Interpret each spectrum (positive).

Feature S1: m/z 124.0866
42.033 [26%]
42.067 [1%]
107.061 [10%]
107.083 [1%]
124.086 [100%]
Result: Likely formula C6H9N3 ([M+H]+, ion C6H10N3+). Retention time: 757 s.

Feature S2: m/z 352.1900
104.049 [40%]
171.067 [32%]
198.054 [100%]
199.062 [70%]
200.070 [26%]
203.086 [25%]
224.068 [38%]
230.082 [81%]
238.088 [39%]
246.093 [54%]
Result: Best ion formula, uncertain: C22H26NO3+. Retention time: 758 s.

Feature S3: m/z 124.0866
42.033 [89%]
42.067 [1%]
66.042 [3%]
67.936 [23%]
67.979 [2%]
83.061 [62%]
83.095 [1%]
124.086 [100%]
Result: The ion is C6H10N3+. A better scan would help confirm this. Retention time: 759 s.

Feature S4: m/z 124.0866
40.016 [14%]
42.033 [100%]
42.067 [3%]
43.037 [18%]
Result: Best ion formula, uncertain: C6H10N3+. Retention time: 759 s.

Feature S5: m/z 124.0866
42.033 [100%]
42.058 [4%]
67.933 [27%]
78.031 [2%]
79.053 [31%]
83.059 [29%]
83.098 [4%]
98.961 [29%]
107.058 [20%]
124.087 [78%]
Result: The ion is C6H10N3+. A better scan would help confirm this. Retention time: 761 s.

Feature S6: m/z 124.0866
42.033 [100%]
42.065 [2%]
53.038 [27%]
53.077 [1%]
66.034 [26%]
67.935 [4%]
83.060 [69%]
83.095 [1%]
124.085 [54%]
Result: Formula candidates: C6H10N3+ 0.76. If C6H10N3+: peaks explained: 83.060 C4H7N2+, 66.034 C4H4N+, 53.038 C4H5+, 42.033 C2H4N+. Retention time: 764 s.

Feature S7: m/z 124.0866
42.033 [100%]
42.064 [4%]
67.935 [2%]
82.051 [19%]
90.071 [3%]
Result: Likely formula C6H9N3 ([M+H]+, ion C6H10N3+). Confidence 0.77. Retention time: 764 s.
Assigned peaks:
  42.033 C2H4N+ (loss of C4H6N2)
Possible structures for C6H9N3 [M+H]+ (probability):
  Ampyzine, CN(C)c1cnccn1 26%
  N,3-dimethylpyridazin-4-amine, CNc1ccnnc1C 4%
  something else 70%

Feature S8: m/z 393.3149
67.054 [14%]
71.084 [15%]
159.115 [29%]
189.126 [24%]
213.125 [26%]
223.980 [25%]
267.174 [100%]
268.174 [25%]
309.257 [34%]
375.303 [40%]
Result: Best ion formula, uncertain: C28H41O+. Confidence 0.75. Retention time: 764 s.
Assigned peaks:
  375.303 C28H39+ (loss of H2O)
  309.257 C23H33+ (loss of C5H8O)
  267.174 C19H23O+
  189.126 C13H17O+
  67.054 C5H7+
Possible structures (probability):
  Citreoanthrasteroide B, Cc1c2c(cc3c1CC(O)CC3)C1CCC(C(C)C=CC(C)C(C)C)C1(C)C=C2 as [M+H]+ 8%
  CC(C)C(C)C=CC(C)C1CCC2C3=CC=C4C=C(O)CCC4(C)C3=CCC21C as [M+H]+ 5%
  Cc1c2c(cc3c1C(O)CC1(C)C3CCC1C(C)C=CC(C)C(C)C)CCC(O)C2 as [M+H-H2O]+ 3%
  something else 84%

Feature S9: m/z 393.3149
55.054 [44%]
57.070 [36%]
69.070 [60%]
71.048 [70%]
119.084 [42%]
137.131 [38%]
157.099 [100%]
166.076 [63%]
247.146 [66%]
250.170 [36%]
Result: Best ion formula, uncertain: C28H41O+. A better scan would help confirm this. Retention time: 765 s.

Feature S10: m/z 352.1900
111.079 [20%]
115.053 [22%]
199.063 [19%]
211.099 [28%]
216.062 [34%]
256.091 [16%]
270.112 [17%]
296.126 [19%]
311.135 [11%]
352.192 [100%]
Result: The ion is C22H26NO3+. A better scan would help confirm this. Retention time: 765 s.

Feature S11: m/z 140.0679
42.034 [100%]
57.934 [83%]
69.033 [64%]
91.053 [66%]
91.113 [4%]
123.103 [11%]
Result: Best ion formula, uncertain: C5H11NNaO2+. A better scan would help confirm this. Confidence 0.69. Retention time: 767 s.
Assigned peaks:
  69.033 C4H5O+ (loss of CH6NNaO)
  42.034 C2H4N+ (loss of C3H7NaO2)

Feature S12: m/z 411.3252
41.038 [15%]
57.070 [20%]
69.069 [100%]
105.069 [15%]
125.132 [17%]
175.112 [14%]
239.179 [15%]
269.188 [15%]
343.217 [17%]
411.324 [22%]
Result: Best ion formula, uncertain: C28H43O2+. Confidence 0.80. Retention time: 768 s.
Assigned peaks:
  411.324 C28H43O2+ precursor
  269.188 C19H25O+
  239.179 C18H23+
  175.112 C12H15O+
  125.132 C9H17+
  105.069 C8H9+
  69.069 C5H9+
  57.070 C4H9+
  41.038 C3H5+

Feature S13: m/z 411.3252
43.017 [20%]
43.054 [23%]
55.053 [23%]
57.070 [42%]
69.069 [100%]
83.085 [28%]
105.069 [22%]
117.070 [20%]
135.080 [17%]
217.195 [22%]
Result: Best ion formula, uncertain: C28H43O2+. Confidence 0.79. Retention time: 771 s.
Assigned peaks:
  217.195 C16H25+
  135.080 C9H11O+
  117.070 C9H9+
  105.069 C8H9+
  83.085 C6H11+
  69.069 C5H9+
  57.070 C4H9+
  43.054 C3H7+
  43.017 C2H3O+

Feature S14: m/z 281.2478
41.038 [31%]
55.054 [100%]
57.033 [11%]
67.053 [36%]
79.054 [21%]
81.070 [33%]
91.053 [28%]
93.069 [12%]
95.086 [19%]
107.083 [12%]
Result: A weak lead: FA 18:2, C18H32O2, [M+H]+. Confidence 0.53. Retention time: 773 s.
Assigned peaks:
  95.086 C7H11+
  93.069 C7H9+
  91.053 C7H7+
  81.070 C6H9+
  79.054 C6H7+
  67.053 C5H7+
  57.033 C3H5O+
  55.054 C4H7+
  41.038 C3H5+

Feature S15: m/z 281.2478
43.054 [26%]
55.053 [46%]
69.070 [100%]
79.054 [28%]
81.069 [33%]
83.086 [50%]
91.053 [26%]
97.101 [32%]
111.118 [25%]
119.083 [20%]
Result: The ion is C18H33O2+. Likely class: Fatty Acyls. Confidence 1.00. Retention time: 777 s.
Assigned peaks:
  97.101 C7H13+
  91.053 C7H7+
  83.086 C6H11+
  81.069 C6H9+
  79.054 C6H7+
  69.070 C5H9+
  55.053 C4H7+
  43.054 C3H7+

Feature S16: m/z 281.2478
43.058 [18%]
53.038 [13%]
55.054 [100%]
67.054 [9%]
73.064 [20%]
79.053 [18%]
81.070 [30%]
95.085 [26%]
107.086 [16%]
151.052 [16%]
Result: The ion is C18H33O2+. Confidence 0.99. Retention time: 777 s.
Assigned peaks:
  107.086 C8H11+
  95.085 C7H11+
  81.070 C6H9+
  79.053 C6H7+
  73.064 C4H9O+
  67.054 C5H7+
  55.054 C4H7+
  53.038 C4H5+

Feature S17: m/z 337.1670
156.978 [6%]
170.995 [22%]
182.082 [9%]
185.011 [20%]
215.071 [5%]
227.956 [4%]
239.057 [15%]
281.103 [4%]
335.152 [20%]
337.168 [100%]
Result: Neutral losses: C4H8 to 281.103. Formula candidates: C18H26ClN2O2+ 0.09. Retention time: 777 s.

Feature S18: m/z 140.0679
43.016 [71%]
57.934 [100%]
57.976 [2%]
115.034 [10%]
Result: Best ion formula, uncertain: C5H11NNaO2+. A better scan would help confirm this. Some main peaks are unassigned, so the spectrum may be mixed. Retention time: 779 s.

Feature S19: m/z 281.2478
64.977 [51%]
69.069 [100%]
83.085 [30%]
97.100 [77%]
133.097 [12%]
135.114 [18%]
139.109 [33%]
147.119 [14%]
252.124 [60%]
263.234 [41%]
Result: Likely formula C18H32O2 ([M+H]+, ion C18H33O2+). Retention time: 780 s.

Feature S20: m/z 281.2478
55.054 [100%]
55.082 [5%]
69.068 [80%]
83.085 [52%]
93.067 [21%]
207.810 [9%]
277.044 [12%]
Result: Likely formula C18H32O2 ([M+H]+, ion C18H33O2+). Confidence 0.88. Retention time: 780 s.
Assigned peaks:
  83.085 C6H11+
  55.054 C4H7+

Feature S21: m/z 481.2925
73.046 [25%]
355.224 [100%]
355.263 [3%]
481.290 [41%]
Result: Best ion formula, uncertain: C28H42NaO5+. This ion alone may not settle the call. Confidence 0.76. Retention time: 784 s.
Assigned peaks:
  481.290 C28H42NaO5+ precursor
  355.224 C21H32NaO3+

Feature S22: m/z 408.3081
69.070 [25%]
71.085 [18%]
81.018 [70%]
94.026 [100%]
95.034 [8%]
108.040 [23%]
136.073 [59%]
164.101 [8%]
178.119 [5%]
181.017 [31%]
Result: Small ions: 71.085 C5H11+. Formula candidates: C22H43NNaO4+ 0.09. Retention time: 791 s.

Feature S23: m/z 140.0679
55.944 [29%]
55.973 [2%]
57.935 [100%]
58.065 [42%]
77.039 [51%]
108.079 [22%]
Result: Best ion formula, uncertain: C5H11NNaO2+. A better scan would help confirm this. Some main peaks are unassigned, so the spectrum may be mixed. Retention time: 794 s.

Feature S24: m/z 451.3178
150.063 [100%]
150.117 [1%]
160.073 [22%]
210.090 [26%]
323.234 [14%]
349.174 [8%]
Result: The ion is C28H44NaO3+. This ion alone may not settle the call. Some main peaks are unassigned, so the spectrum may be mixed. Retention time: 794 s.

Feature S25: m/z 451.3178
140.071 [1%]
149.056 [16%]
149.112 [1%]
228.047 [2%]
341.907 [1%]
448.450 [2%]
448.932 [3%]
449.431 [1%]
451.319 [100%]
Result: The ion is C28H44NaO3+. This ion alone may not settle the call. Retention time: 795 s.

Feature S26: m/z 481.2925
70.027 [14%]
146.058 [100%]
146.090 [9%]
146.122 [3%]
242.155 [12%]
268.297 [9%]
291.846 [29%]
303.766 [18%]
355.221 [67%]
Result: Best ion formula, uncertain: C28H42NaO5+. A better scan would help confirm this. Some main peaks are unassigned, so the spectrum may be mixed. Retention time: 796 s.

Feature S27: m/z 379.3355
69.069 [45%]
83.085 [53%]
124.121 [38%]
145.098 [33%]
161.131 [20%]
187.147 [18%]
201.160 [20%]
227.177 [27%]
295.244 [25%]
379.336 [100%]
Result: Best ion formula, uncertain: C28H43+. Retention time: 801 s.

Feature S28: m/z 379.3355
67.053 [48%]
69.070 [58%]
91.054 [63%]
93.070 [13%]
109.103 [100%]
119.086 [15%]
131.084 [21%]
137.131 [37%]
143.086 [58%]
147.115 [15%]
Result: Best ion formula, uncertain: C28H43+. A better scan would help confirm this. Retention time: 801 s.

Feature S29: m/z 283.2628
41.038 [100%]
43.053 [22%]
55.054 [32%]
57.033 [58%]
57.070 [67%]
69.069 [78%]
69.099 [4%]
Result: Likely formula C18H34O2 ([M+H]+, ion C18H35O2+). Confidence 0.83. Retention time: 806 s.
Assigned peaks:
  57.070 C4H9+
  57.033 C3H5O+
  55.054 C4H7+
  41.038 C3H5+

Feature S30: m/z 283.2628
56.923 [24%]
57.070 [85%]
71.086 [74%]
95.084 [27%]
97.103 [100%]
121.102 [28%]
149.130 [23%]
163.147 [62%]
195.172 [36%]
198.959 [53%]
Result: Likely formula C18H34O2 ([M+H]+, ion C18H35O2+). Some main peaks are unassigned, so the spectrum may be mixed. Retention time: 807 s.

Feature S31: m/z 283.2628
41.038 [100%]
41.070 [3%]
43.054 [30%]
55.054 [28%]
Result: Best ion formula, uncertain: C18H35O2+. Confidence 0.85. Retention time: 807 s.
Assigned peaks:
  55.054 C4H7+
  43.054 C3H7+
  41.038 C3H5+

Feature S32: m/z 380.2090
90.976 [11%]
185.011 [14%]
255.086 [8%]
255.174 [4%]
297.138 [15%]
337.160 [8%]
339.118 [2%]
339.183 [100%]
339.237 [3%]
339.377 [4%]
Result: Likely iron adduct ion: FeC16H38NO5+. A better scan would help confirm this. Confidence 0.80. Retention time: 808 s.

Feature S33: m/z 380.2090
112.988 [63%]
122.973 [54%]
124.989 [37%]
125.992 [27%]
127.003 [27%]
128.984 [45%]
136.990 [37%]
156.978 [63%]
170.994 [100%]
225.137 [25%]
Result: Likely iron adduct ion: FeC16H38NO5+. A better scan would help confirm this. Confidence 0.80. Retention time: 808 s.

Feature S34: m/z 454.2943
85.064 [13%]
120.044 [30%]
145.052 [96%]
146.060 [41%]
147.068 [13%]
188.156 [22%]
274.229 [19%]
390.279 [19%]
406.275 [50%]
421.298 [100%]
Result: The ion is C28H40NO4+. Confidence 0.99. Retention time: 810 s.
Assigned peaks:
  390.279 C27H36NO+ (loss of CH2O2 + H2O)
  274.229 C19H30O+•
  188.156 C14H20+•
  147.068 C9H9NO+•
  146.060 C9H8NO+
  145.052 C9H7NO+•
  120.044 C7H6NO+
  85.064 C5H9O+

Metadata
Species: Aspergillus section Flavi
MS platform: Agilent Quadrupole Time-of-Flight LC/MS
Material: agar culture plugs
Extract: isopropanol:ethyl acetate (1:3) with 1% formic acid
Medium: Czapek yeast agar (CYA)
Time: 7 days
Study: Chemodiversity in Aspergillus section Flavi
Repository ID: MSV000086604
